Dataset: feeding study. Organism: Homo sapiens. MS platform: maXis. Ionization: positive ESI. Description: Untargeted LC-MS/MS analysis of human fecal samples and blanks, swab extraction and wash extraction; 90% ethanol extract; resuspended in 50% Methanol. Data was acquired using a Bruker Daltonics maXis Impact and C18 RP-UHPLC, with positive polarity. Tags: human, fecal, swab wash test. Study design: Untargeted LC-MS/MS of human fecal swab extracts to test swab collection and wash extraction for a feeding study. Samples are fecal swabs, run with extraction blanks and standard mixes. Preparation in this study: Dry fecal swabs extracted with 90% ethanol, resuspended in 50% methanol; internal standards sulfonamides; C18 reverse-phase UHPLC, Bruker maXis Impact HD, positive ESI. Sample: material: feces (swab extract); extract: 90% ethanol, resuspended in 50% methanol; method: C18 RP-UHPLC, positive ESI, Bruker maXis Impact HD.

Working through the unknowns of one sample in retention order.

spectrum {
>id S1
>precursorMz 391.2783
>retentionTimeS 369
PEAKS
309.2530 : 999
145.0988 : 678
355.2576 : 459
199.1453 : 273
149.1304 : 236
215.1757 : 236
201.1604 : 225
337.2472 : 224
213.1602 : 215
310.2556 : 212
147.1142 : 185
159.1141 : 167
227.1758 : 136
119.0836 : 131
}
Neutral losses: 2 H2O to 355.2576, 3 H2O to 337.2472.

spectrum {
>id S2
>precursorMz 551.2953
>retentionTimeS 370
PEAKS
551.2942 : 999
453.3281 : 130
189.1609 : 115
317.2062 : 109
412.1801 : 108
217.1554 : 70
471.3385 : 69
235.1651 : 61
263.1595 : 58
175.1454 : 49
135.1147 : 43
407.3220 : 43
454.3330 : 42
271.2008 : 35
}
Neutral losses: SO3 to 471.3385.

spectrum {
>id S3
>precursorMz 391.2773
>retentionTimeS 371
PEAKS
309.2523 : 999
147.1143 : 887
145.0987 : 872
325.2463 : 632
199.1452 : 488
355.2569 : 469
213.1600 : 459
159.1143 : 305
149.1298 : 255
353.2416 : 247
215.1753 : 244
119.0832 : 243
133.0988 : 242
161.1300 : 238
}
Neutral losses: 2 H2O to 355.2569.

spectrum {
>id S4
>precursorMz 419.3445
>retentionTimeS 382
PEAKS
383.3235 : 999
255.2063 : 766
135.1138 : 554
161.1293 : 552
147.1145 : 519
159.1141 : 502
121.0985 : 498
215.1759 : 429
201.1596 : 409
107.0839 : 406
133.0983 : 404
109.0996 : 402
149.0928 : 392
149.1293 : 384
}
Neutral losses: 2 H2O to 383.3235.

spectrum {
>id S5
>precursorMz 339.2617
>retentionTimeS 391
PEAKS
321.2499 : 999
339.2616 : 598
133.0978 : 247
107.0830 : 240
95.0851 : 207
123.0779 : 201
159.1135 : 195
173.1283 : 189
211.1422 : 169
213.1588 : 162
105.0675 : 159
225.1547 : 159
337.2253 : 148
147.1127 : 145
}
Neutral losses: H2O to 321.2499. Fragments with one fitting formula: 95.0851 C7H11+.

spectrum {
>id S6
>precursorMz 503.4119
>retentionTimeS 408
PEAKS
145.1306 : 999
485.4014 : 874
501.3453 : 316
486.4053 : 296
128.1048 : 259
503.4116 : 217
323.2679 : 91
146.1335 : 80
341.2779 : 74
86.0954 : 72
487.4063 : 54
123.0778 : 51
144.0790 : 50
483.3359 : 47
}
Neutral losses: H2O to 485.4014. Fragments with one fitting formula: 86.0954 C5H12N+.

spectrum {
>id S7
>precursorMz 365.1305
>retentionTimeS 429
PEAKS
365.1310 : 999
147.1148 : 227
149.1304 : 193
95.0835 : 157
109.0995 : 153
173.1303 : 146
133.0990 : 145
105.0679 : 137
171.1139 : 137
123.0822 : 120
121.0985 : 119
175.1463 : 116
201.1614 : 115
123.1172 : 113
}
Fragments with one fitting formula: 123.1172 C9H15+.

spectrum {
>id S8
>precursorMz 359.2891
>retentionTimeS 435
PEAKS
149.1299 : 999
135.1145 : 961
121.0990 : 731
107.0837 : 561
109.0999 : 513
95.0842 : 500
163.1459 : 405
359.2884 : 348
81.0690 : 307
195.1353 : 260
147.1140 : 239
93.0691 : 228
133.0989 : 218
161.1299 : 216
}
Unassigned.

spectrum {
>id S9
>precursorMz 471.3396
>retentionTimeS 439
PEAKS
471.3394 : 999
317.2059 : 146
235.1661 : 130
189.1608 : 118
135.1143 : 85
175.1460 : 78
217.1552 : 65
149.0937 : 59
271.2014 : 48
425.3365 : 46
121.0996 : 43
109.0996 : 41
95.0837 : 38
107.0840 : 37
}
Neutral losses: CH2O2 to 425.3365.

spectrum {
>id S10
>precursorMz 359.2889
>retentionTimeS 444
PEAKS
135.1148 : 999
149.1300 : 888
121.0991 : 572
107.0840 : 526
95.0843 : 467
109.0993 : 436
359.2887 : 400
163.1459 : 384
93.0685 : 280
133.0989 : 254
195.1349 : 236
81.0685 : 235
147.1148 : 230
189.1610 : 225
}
Unknown.

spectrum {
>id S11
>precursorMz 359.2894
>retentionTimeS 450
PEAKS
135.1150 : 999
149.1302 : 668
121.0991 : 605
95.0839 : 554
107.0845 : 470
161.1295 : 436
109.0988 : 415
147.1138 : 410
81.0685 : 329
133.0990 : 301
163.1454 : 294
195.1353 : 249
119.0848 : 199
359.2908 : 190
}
No confident match or formula.

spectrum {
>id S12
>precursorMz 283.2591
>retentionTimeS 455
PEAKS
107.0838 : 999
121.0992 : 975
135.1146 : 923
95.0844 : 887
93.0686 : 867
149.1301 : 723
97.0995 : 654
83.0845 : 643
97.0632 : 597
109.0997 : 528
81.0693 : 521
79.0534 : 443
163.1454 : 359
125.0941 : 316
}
Fragments with one fitting formula: 83.0845 C6H11+.

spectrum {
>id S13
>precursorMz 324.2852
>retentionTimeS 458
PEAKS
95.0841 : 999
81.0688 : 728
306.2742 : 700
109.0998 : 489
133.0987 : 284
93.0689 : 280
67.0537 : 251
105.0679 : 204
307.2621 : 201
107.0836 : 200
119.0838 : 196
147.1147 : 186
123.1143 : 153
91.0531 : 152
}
Neutral losses: H2O to 306.2742.

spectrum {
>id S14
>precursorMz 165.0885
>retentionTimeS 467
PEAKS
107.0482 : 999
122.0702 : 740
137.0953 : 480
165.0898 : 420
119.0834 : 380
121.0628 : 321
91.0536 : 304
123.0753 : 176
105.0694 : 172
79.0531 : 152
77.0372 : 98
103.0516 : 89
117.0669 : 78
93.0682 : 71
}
Neutral losses: CH2O2 to 119.0834.

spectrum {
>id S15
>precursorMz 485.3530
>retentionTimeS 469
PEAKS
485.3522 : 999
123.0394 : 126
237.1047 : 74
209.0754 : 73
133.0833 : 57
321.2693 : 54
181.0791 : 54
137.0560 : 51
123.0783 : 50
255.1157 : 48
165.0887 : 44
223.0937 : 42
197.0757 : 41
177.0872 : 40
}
No annotation.
